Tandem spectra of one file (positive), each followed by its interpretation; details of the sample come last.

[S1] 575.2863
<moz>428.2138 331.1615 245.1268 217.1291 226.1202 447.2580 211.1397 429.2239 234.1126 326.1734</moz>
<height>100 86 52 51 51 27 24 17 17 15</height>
<ann>"" "" "" "C8H17N4O3+" "" "" "C6H19N4O4+" "C21H29N6O4+ (loss of C6H10O4)" "C13H16NO3+" ""</ann>
ID: Tentatively NC(=O)CCC(NC(=O)C1CCCN1C(=O)C1CCCN1C(=O)C(N)Cc1ccccc1)C(=O)NC(CO)C(=O)O or a related isomer (C27H38N6O8, [M+H]+). Class: Polypeptides. A better scan would help confirm this. (p = 0.63). Elutes at 2.2 min.
Ranked candidates for C27H38N6O8 [M+H]+: NC(=O)CCC(NC(=O)C1CCCN1C(=O)C1CCCN1C(=O)C(N)Cc1ccccc1)C(=O)NC(CO)C(=O)O: 0.63 | not listed: 0.37

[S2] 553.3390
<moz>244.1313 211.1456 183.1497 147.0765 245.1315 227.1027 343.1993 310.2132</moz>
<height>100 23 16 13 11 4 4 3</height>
<ann>"" "" "C10H19N2O+" "C5H11N2O3+" "C19H17+" "" "" ""</ann>
ID: Tentatively CC(C)CC(N)C(=O)N1CCCC1C(=O)NC(C(=O)N1CCCC1C(=O)NC(CCC(N)=O)C(=O)O)C(C)C or a related isomer (C26H44N6O7, [M+H]+). (p = 0.54). Elutes at 2.2 min.
Ranked candidates for C26H44N6O7 [M+H]+: CC(C)CC(N)C(=O)N1CCCC1C(=O)NC(C(=O)N1CCCC1C(=O)NC(CCC(N)=O)C(=O)O)C(C)C: 0.54 | CCC(C)C(N)C(=O)N1CCCC1C(=O)NC(C(=O)N1CCCC1C(=O)NC(CCC(N)=O)C(=O)O)C(C)C (in silico): 0.07 | not listed: 0.39

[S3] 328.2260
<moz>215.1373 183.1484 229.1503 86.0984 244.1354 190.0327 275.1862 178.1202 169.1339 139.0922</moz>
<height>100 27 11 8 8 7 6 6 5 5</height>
<ann>"C10H19N2O3+ (loss of C6H11NO)" "C10H19N2O+ (loss of C6H11NO3)" "" "" "" "" "" "" "C9H17N2O+ (loss of C7H13NO3)" ""</ann>
ID: Best ion formula, uncertain: C16H30N3O4+. A better scan would help confirm this. (p = 0.74). Elutes at 2.2 min.
Ranked candidates for C16H29N3O4 [M+H]+: Diprotin B, CC(C)CC(NC(=O)C1CCCN1C(=O)C(N)C(C)C)C(=O)O: 0.13 | CCC(C)C(NC(=O)C1CCCN1C(=O)C(N)C(C)C)C(=O)O: 0.10 | Ile-Pro-Val, CCC(C)C(N)C(=O)N1CCCC1C(=O)NC(C(=O)O)C(C)C: 0.04 | not listed: 0.73

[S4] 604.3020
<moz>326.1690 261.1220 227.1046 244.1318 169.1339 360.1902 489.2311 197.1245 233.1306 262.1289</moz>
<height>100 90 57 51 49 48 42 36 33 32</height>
<ann>"" "" "" "" "C9H17N2O+" "" "C24H33N4O7+ (loss of C5H9NO2)" "C5H17N4O4+" "" ""</ann>
ID: Tentatively beta-casochemotide-1, CC(C)C(NC(=O)C1CCCN1C(=O)C(N)Cc1ccc(O)cc1)C(=O)NC(CCC(=O)O)C(=O)N1CCCC1C(=O)O or a related isomer (C29H41N5O9, [M+H]+). A better scan would help confirm this. (p = 0.59). Elutes at 2.2 min.
Ranked candidates for C29H41N5O9 [M+H]+: beta-casochemotide-1, CC(C)C(NC(=O)C1CCCN1C(=O)C(N)Cc1ccc(O)cc1)C(=O)NC(CCC(=O)O)C(=O)N1CCCC1C(=O)O: 0.59 | not listed: 0.41

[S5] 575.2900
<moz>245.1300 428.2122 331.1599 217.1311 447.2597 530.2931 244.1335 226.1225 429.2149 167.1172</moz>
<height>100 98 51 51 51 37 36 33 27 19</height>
<ann>"" "" "" "" "" "" "C15H18NO2+" "C15H16NO+" "" "C9H15N2O+"</ann>
ID: Tentatively NC(=O)CCC(NC(=O)C1CCCN1C(=O)C1CCCN1C(=O)C(N)Cc1ccccc1)C(=O)NC(CO)C(=O)O or a related isomer (C27H38N6O8, [M+H]+). A better scan would help confirm this. (p = 0.58). Elutes at 2.2 min.
Ranked candidates for C27H38N6O8 [M+H]+: NC(=O)CCC(NC(=O)C1CCCN1C(=O)C1CCCN1C(=O)C(N)Cc1ccccc1)C(=O)NC(CO)C(=O)O: 0.58 | not listed: 0.42

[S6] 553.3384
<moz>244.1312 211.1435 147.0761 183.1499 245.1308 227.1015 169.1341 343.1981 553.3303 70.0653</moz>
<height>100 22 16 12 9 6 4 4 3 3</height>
<ann>"" "C11H19N2O2+" "C5H11N2O3+" "C10H19N2O+" "" "" "" "" "C26H45N6O7+ precursor" ""</ann>
ID: Tentatively CC(C)CC(N)C(=O)N1CCCC1C(=O)NC(C(=O)N1CCCC1C(=O)NC(CCC(N)=O)C(=O)O)C(C)C or a related isomer (C26H44N6O7, [M+H]+). (p = 0.54). Elutes at 2.2 min.
Ranked candidates for C26H44N6O7 [M+H]+: CC(C)CC(N)C(=O)N1CCCC1C(=O)NC(C(=O)N1CCCC1C(=O)NC(CCC(N)=O)C(=O)O)C(C)C: 0.54 | CCC(C)C(N)C(=O)N1CCCC1C(=O)NC(C(=O)N1CCCC1C(=O)NC(CCC(N)=O)C(=O)O)C(C)C (in silico): 0.07 | not listed: 0.39

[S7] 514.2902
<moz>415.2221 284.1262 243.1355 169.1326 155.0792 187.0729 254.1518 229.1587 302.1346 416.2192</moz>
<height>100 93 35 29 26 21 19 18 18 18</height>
<ann>"" "C12H18N3O5+" "" "C9H17N2O+" "" "C7H11N2O4+" "" "C16H21O+" "C12H20N3O6+" "C22H30N3O5+ (loss of CH10N2O3)"</ann>
ID: Ion C23H40N5O8+, likely [M+H]+ of C23H39N5O8; structure open. A better scan would help confirm this. (p = 0.90). Elutes at 2.2 min.

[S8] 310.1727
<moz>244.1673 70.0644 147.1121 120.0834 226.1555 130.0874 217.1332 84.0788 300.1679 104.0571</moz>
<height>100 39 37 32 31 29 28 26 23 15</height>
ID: Best ion formula, uncertain: C19H21FN3+. A better scan would help confirm this. Much of the strong signal is not assigned to this ion. Elutes at 2.2 min.

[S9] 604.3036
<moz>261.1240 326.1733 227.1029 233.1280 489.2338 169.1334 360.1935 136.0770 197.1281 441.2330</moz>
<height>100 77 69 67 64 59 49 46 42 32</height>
<ann>"C14H17N2O3+" "" "C10H15N2O4+" "C13H17N2O2+" "C24H33N4O7+ (loss of C5H9NO2)" "C9H17N2O+" "" "C8H10NO+" "C10H17N2O2+" ""</ann>
ID: [M+H]+ of C29H41N5O9; probably beta-casochemotide-1, CC(C)C(NC(=O)C1CCCN1C(=O)C(N)Cc1ccc(O)cc1)C(=O)NC(CCC(=O)O)C(=O)N1CCCC1C(=O)O or a near isomer. Class: Polypeptides. (p = 0.74). Elutes at 2.2 min.
Ranked candidates for C29H41N5O9 [M+H]+: beta-casochemotide-1, CC(C)C(NC(=O)C1CCCN1C(=O)C(N)Cc1ccc(O)cc1)C(=O)NC(CCC(=O)O)C(=O)N1CCCC1C(=O)O: 0.74 | not listed: 0.26

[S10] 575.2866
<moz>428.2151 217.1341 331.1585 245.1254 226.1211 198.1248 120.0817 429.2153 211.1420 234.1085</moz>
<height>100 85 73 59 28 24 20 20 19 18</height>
<ann>"" "C13H17N2O+" "" "C9H17N4O4+" "" "C9H16N3O2+" "C8H10N+" "C22H29N4O5+ (loss of C5H10N2O3)" "" "C8H16N3O5+"</ann>
ID: Tentatively NC(=O)CCC(NC(=O)C1CCCN1C(=O)C1CCCN1C(=O)C(N)Cc1ccccc1)C(=O)NC(CO)C(=O)O or a related isomer (C27H38N6O8, [M+H]+). A better scan would help confirm this. (p = 0.59). Elutes at 2.3 min.
Ranked candidates for C27H38N6O8 [M+H]+: NC(=O)CCC(NC(=O)C1CCCN1C(=O)C1CCCN1C(=O)C(N)Cc1ccccc1)C(=O)NC(CO)C(=O)O: 0.59 | not listed: 0.41

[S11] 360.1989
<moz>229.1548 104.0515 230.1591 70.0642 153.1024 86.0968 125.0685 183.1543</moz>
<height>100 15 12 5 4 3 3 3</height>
<ann>"C11H21N2O3+ (loss of C5H9NOS)" "C4H10NS+" "" "C4H8N+" "C8H13N2O+" "" "" ""</ann>
ID: Best ion formula, uncertain: C16H30N3O4S+. A better scan would help confirm this. (p = 0.67). Elutes at 2.3 min.
Ranked candidates for C16H29N3O4S [M+H]+: Met-Pro-Ile, CCC(C)C(NC(=O)C1CCCN1C(=O)C(N)CCSC)C(=O)O: 0.25 | Met-Pro-Leu, CSCCC(N)C(=O)N1CCCC1C(=O)NC(CC(C)C)C(=O)O: 0.05 | CSCCC(N)C(=O)N1CCC(C(=O)NC(C(=O)O)C(C)C)CC1: 0.03 | not listed: 0.67

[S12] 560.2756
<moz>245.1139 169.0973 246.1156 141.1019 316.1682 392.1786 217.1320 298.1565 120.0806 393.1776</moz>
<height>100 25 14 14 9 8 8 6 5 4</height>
<ann>"C10H17N2O5+" "C8H13N2O2+" "" "C7H13N2O+" "" "" "" "" "C8H10N+" ""</ann>
ID: [M+H]+ of C27H37N5O8; probably CC(N)C(=O)N1CCCC1C(=O)NC(Cc1ccccc1)C(=O)N1CCCC1C(=O)NC(CCC(=O)O)C(=O)O or a near isomer. Class: Polypeptides. (p = 0.77). Elutes at 2.3 min.
Ranked candidates for C27H37N5O8 [M+H]+: CC(N)C(=O)N1CCCC1C(=O)NC(Cc1ccccc1)C(=O)N1CCCC1C(=O)NC(CCC(=O)O)C(=O)O: 0.77 | not listed: 0.23

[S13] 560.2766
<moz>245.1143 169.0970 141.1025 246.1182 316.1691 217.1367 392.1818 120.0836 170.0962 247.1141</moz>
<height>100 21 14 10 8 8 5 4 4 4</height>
<ann>"" "C8H13N2O2+" "C7H13N2O+" "" "" "" "" "" "C12H12N+" ""</ann>
ID: [M+H]+ of C27H37N5O8; probably CC(N)C(=O)N1CCCC1C(=O)NC(Cc1ccccc1)C(=O)N1CCCC1C(=O)NC(CCC(=O)O)C(=O)O or a near isomer. Class: Polypeptides. (p = 0.77). Elutes at 2.3 min.
Ranked candidates for C27H37N5O8 [M+H]+: CC(N)C(=O)N1CCCC1C(=O)NC(Cc1ccccc1)C(=O)N1CCCC1C(=O)NC(CCC(=O)O)C(=O)O: 0.77 | not listed: 0.23

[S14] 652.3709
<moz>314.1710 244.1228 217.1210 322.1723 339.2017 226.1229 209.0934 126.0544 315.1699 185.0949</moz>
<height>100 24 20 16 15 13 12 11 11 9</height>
<ann>"" "C5H18N5O6+" "" "" "" "C15H16NO+" "C10H13N2O3+" "C6H8NO2+" "" "C13H13O+"</ann>
ID: Best ion formula, uncertain: C30H50N7O9+. A better scan would help confirm this. (p = 0.78). Elutes at 2.3 min.

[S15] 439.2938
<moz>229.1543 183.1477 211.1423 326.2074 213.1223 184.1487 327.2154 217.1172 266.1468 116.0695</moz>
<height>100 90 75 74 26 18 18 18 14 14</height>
<ann>"C11H21N2O3+" "C10H19N2O+" "" "C16H28N3O4+ (loss of C6H11NO)" "C10H17N2O3+" "" "" "C9H17N2O4+" "C13H20N3O3+ (loss of C9H19NO2)" "C5H10NO2+"</ann>
ID: Ion C22H39N4O5+, likely [M+H]+ of C22H38N4O5; structure open. Class: Polypeptides. A better scan would help confirm this. (p = 0.87). Elutes at 2.3 min.
Ranked candidates for C22H38N4O5 [M+H]+: CCC(C)C(N)C(=O)N1CCCC1C(=O)NC(CC(C)C)C(=O)N1CCCC1C(=O)O (in silico): 0.06 | CC(C)CC(N)C(=O)N1CCCC1C(=O)NC(CC(C)C)C(=O)N1CCCC1C(=O)O (in silico): 0.05 | CCC(C)C(NC(=O)C1CCCN1C(=O)C(N)CC(C)C)C(=O)N1CCCC1C(=O)O (in silico): 0.03 | not listed: 0.86

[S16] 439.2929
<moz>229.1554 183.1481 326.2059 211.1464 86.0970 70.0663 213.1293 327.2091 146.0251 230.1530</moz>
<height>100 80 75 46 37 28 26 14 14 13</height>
<ann>"C11H21N2O3+" "C10H19N2O+" "C16H28N3O4+ (loss of C6H11NO)" "" "C5H12N+" "C4H8N+" "C15H17O+" "" "" "C15H20NO+"</ann>
ID: Ion C22H39N4O5+, likely [M+H]+ of C22H38N4O5; structure open. Class: Polypeptides. A better scan would help confirm this. (p = 0.92). Elutes at 2.4 min.
Ranked candidates for C22H38N4O5 [M+H]+: CCC(C)C(N)C(=O)N1CCCC1C(=O)NC(CC(C)C)C(=O)N1CCCC1C(=O)O (in silico): 0.06 | CC(C)CC(N)C(=O)N1CCCC1C(=O)NC(CC(C)C)C(=O)N1CCCC1C(=O)O (in silico): 0.06 | CCC(C)C(NC(=O)C1CCCN1C(=O)C(N)CC(C)C)C(=O)N1CCCC1C(=O)O (in silico): 0.04 | not listed: 0.84

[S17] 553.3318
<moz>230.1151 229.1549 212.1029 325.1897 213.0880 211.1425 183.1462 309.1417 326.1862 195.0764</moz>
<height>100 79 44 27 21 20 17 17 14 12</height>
<ann>"" "C11H21N2O3+" "C9H14N3O3+" "C15H25N4O4+" "" "" "" "" "" "C9H11N2O3+"</ann>
ID: Ion C26H45N6O7+, likely [M+H]+ of C26H44N6O7; structure open. (p = 0.76). Elutes at 2.4 min.

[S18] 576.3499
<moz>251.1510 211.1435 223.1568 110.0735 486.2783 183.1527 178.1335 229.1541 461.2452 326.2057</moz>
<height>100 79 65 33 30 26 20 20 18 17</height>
<ann>"" "C11H19N2O2+" "" "" "C24H36N7O4+ (loss of C4H10O2)" "" "C10H16N3+" "C11H21N2O3+" "C22H33N6O5+ (loss of C6H13NO)" ""</ann>
ID: Best ion formula, uncertain: C28H46N7O6+. (p = 0.56). Elutes at 2.4 min.
Ranked candidates for C28H45N7O6 [M+H]+: CC(C)CC(NC(=O)C1CCCN1C(=O)C(CC(C)C)NC(=O)C(N)Cc1cnc[nH]1)C(=O)N1CCCC1C(=O)O: 0.11 | CC(C)CC(N)C(=O)NC(Cc1cnc[nH]1)C(=O)N1CCCC1C(=O)NC(CC(C)C)C(=O)N1CCCC1C(=O)O (in silico): 0.09 | not listed: 0.80

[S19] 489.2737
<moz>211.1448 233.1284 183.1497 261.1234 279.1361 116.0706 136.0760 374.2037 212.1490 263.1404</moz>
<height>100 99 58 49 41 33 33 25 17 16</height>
<ann>"C11H19N2O2+" "C13H17N2O2+" "C10H19N2O+" "C14H17N2O3+" "" "C5H10NO2+" "C8H10NO+" "C20H28N3O4+ (loss of C5H9NO2)" "" ""</ann>
ID: Tentatively CC(C)CC(N)C(=O)N1CCCC1C(=O)NC(Cc1ccc(O)cc1)C(=O)N1CCCC1C(=O)O or a related isomer (C25H36N4O6, [M+H]+). Class: Polypeptides. A better scan would help confirm this. (p = 0.52). Elutes at 2.4 min.
Ranked candidates for C25H36N4O6 [M+H]+: CC(C)CC(N)C(=O)N1CCCC1C(=O)NC(Cc1ccc(O)cc1)C(=O)N1CCCC1C(=O)O: 0.30 | CCC(C)C(N)C(=O)N1CCCC1C(=O)NC(Cc1ccc(O)cc1)C(=O)N1CCCC1C(=O)O (in silico): 0.05 | not listed: 0.65

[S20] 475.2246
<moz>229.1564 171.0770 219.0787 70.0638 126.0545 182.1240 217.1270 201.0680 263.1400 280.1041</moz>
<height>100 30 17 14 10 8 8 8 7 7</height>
<ann>"" "C7H11N2O3+" "" "C4H8N+" "C6H8NO2+" "" "" "" "" ""</ann>
ID: Ion C20H35N4O7S+, likely [M+H]+ of C20H34N4O7S; structure open. A better scan would help confirm this. (p = 0.88). Elutes at 2.4 min.

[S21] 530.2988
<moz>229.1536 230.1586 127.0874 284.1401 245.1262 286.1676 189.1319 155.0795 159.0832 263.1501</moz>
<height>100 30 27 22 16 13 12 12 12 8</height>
<ann>"C11H21N2O3+" "" "C6H11N2O+" "" "" "" "" "" "" ""</ann>
ID: Tentatively CCC(C)C(NC(=O)C1CCCN1C(=O)CNC(=O)C1CCCN1C(=O)C(N)Cc1ccccc1)C(=O)O or a related isomer (C27H39N5O6, [M+H]+). Class: Polypeptides. A better scan would help confirm this. (p = 0.52). Elutes at 2.5 min.
Ranked candidates for C27H39N5O6 [M+H]+: CCC(C)C(NC(=O)C1CCCN1C(=O)CNC(=O)C1CCCN1C(=O)C(N)Cc1ccccc1)C(=O)O: 0.33 | CC(C)CC(NC(=O)C1CCCN1C(=O)CNC(=O)C1CCCN1C(=O)C(N)Cc1ccccc1)C(=O)O (in silico): 0.07 | CCC(C)C(NC(=O)C1CCCN1C(=O)C(Cc1ccccc1)NC(=O)C1CCCN1C(=O)CN)C(=O)O: 0.03 | not listed: 0.57

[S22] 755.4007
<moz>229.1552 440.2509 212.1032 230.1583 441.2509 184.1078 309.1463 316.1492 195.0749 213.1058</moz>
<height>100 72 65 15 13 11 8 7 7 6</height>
<ann>"C11H21N2O3+" "" "C9H14N3O3+" "" "" "C8H14N3O2+" "" "" "" ""</ann>
ID: Ion C33H55N8O12+, likely [M+H]+ of C33H54N8O12; structure open. (p = 0.90). Elutes at 2.5 min.

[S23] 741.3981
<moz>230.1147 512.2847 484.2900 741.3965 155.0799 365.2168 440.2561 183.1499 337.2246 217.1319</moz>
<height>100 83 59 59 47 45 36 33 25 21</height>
<ann>"" "" "" "C36H53N8O9+ precursor" "" "" "" "C10H19N2O+" "" ""</ann>
ID: Tentatively CCC(C)C(NC(=O)C1CCCN1C(=O)CNC(=O)C1CCCN1C(=O)C(N)Cc1ccccc1)C(=O)N1CCCC1C(=O)NC(CC(N)=O)C(=O)O or a related isomer (C36H52N8O9, [M+H]+). (p = 0.60). Elutes at 2.5 min.
Ranked candidates for C36H52N8O9 [M+H]+: CCC(C)C(NC(=O)C1CCCN1C(=O)CNC(=O)C1CCCN1C(=O)C(N)Cc1ccccc1)C(=O)N1CCCC1C(=O)NC(CC(N)=O)C(=O)O: 0.60 | CC(C)CC(NC(=O)C1CCCN1C(=O)CNC(=O)C1CCCN1C(=O)C(N)Cc1ccccc1)C(=O)N1CCCC1C(=O)NC(CC(N)=O)C(=O)O (in silico): 0.03 | not listed: 0.37

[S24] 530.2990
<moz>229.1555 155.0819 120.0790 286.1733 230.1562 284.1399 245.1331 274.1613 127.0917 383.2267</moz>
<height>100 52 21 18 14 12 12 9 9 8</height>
<ann>"C11H21N2O3+" "C7H11N2O2+" "C8H10N+" "" "" "C16H18N3O2+" "C19H17+" "C20H20N+" "" ""</ann>
ID: Tentatively CCC(C)C(NC(=O)C1CCCN1C(=O)CNC(=O)C1CCCN1C(=O)C(N)Cc1ccccc1)C(=O)O or a related isomer (C27H39N5O6, [M+H]+). Class: Polypeptides. (p = 0.52). Elutes at 2.5 min.
Ranked candidates for C27H39N5O6 [M+H]+: CCC(C)C(NC(=O)C1CCCN1C(=O)CNC(=O)C1CCCN1C(=O)C(N)Cc1ccccc1)C(=O)O: 0.36 | CC(C)CC(NC(=O)C1CCCN1C(=O)CNC(=O)C1CCCN1C(=O)C(N)Cc1ccccc1)C(=O)O (in silico): 0.08 | CCC(C)C(NC(=O)C1CCCN1C(=O)C(Cc1ccccc1)NC(=O)C1CCCN1C(=O)CN)C(=O)O: 0.04 | not listed: 0.52

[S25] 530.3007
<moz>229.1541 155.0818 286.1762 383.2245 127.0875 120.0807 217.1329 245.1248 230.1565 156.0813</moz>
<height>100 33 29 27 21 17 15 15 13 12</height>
<ann>"C11H21N2O3+" "C7H11N2O2+" "C13H24N3O4+" "" "C6H11N2O+" "C8H10N+" "C13H17N2O+" "C9H17N4O4+" "" "C11H10N+"</ann>
ID: Tentatively CCC(C)C(NC(=O)C1CCCN1C(=O)CNC(=O)C1CCCN1C(=O)C(N)Cc1ccccc1)C(=O)O or a related isomer (C27H39N5O6, [M+H]+). Class: Polypeptides. (p = 0.52). Elutes at 2.6 min.
Ranked candidates for C27H39N5O6 [M+H]+: CCC(C)C(NC(=O)C1CCCN1C(=O)CNC(=O)C1CCCN1C(=O)C(N)Cc1ccccc1)C(=O)O: 0.36 | CC(C)CC(NC(=O)C1CCCN1C(=O)CNC(=O)C1CCCN1C(=O)C(N)Cc1ccccc1)C(=O)O (in silico): 0.08 | CCC(C)C(NC(=O)C1CCCN1C(=O)C(Cc1ccccc1)NC(=O)C1CCCN1C(=O)CN)C(=O)O: 0.04 | not listed: 0.52

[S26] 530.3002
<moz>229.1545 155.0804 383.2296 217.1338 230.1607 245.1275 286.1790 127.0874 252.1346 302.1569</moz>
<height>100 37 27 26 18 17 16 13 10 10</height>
<ann>"C11H21N2O3+" "C7H11N2O2+" "" "C13H17N2O+" "" "C14H17N2O2+" "" "C6H11N2O+" "C12H18N3O3+" "C14H24NO6+"</ann>
ID: Tentatively CCC(C)C(NC(=O)C1CCCN1C(=O)CNC(=O)C1CCCN1C(=O)C(N)Cc1ccccc1)C(=O)O or a related isomer (C27H39N5O6, [M+H]+). Class: Polypeptides. (p = 0.52). Elutes at 2.6 min.
Ranked candidates for C27H39N5O6 [M+H]+: CCC(C)C(NC(=O)C1CCCN1C(=O)CNC(=O)C1CCCN1C(=O)C(N)Cc1ccccc1)C(=O)O: 0.36 | CC(C)CC(NC(=O)C1CCCN1C(=O)CNC(=O)C1CCCN1C(=O)C(N)Cc1ccccc1)C(=O)O (in silico): 0.08 | CCC(C)C(NC(=O)C1CCCN1C(=O)C(Cc1ccccc1)NC(=O)C1CCCN1C(=O)CN)C(=O)O: 0.04 | not listed: 0.52

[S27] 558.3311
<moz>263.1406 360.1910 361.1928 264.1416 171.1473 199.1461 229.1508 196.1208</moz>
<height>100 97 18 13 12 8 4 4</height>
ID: [M+H]+ of C29H43N5O6; probably CC(C)C(N)C(=O)NC(C(=O)N1CCCC1C(=O)N1CCCC1C(=O)NC(Cc1ccccc1)C(=O)O)C(C)C or a near isomer. Class: Polypeptides. (p = 0.77). Elutes at 2.6 min.
Ranked candidates for C29H43N5O6 [M+H]+: CC(C)C(N)C(=O)NC(C(=O)N1CCCC1C(=O)N1CCCC1C(=O)NC(Cc1ccccc1)C(=O)O)C(C)C: 0.77 | not listed: 0.23

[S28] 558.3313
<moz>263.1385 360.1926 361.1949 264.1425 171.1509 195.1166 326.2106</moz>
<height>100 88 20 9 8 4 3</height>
<ann>"C14H19N2O3+" "C19H26N3O4+ (loss of C10H18N2O2)" "" "" "C9H19N2O+" "" ""</ann>
ID: [M+H]+ of C29H43N5O6; probably CC(C)C(N)C(=O)NC(C(=O)N1CCCC1C(=O)N1CCCC1C(=O)NC(Cc1ccccc1)C(=O)O)C(C)C or a near isomer. Class: Polypeptides. (p = 0.78). Elutes at 2.7 min.
Ranked candidates for C29H43N5O6 [M+H]+: CC(C)C(N)C(=O)NC(C(=O)N1CCCC1C(=O)N1CCCC1C(=O)NC(Cc1ccccc1)C(=O)O)C(C)C: 0.78 | not listed: 0.22

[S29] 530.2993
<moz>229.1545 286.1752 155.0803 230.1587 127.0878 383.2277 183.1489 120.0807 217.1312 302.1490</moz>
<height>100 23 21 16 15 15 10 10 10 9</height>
<ann>"C11H21N2O3+" "" "C7H11N2O2+" "" "C6H11N2O+" "C18H31N4O5+ (loss of C9H9NO)" "C10H19N2O+" "C8H10N+" "" ""</ann>
ID: Tentatively CCC(C)C(NC(=O)C1CCCN1C(=O)CNC(=O)C1CCCN1C(=O)C(N)Cc1ccccc1)C(=O)O or a related isomer (C27H39N5O6, [M+H]+). Class: Polypeptides. (p = 0.52). Elutes at 2.7 min.
Ranked candidates for C27H39N5O6 [M+H]+: CCC(C)C(NC(=O)C1CCCN1C(=O)CNC(=O)C1CCCN1C(=O)C(N)Cc1ccccc1)C(=O)O: 0.36 | CC(C)CC(NC(=O)C1CCCN1C(=O)CNC(=O)C1CCCN1C(=O)C(N)Cc1ccccc1)C(=O)O (in silico): 0.08 | CCC(C)C(NC(=O)C1CCCN1C(=O)C(Cc1ccccc1)NC(=O)C1CCCN1C(=O)CN)C(=O)O: 0.04 | not listed: 0.52

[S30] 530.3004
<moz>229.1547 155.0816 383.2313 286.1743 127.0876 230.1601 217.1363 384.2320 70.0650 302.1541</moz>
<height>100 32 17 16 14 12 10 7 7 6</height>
<ann>"C11H21N2O3+" "C7H11N2O2+" "" "" "C6H11N2O+" "" "" "" "C4H8N+" ""</ann>
ID: Tentatively CCC(C)C(NC(=O)C1CCCN1C(=O)CNC(=O)C1CCCN1C(=O)C(N)Cc1ccccc1)C(=O)O or a related isomer (C27H39N5O6, [M+H]+). Class: Polypeptides. (p = 0.52). Elutes at 2.7 min.
Ranked candidates for C27H39N5O6 [M+H]+: CCC(C)C(NC(=O)C1CCCN1C(=O)CNC(=O)C1CCCN1C(=O)C(N)Cc1ccccc1)C(=O)O: 0.36 | CC(C)CC(NC(=O)C1CCCN1C(=O)CNC(=O)C1CCCN1C(=O)C(N)Cc1ccccc1)C(=O)O (in silico): 0.08 | CCC(C)C(NC(=O)C1CCCN1C(=O)C(Cc1ccccc1)NC(=O)C1CCCN1C(=O)CN)C(=O)O: 0.04 | not listed: 0.52

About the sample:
Organism or sample type: Pseudomonas aeruginosa
MS platform: microTOF LC
Sample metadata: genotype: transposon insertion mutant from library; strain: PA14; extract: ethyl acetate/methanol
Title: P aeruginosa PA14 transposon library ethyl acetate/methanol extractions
Tags: proteomics
MassIVE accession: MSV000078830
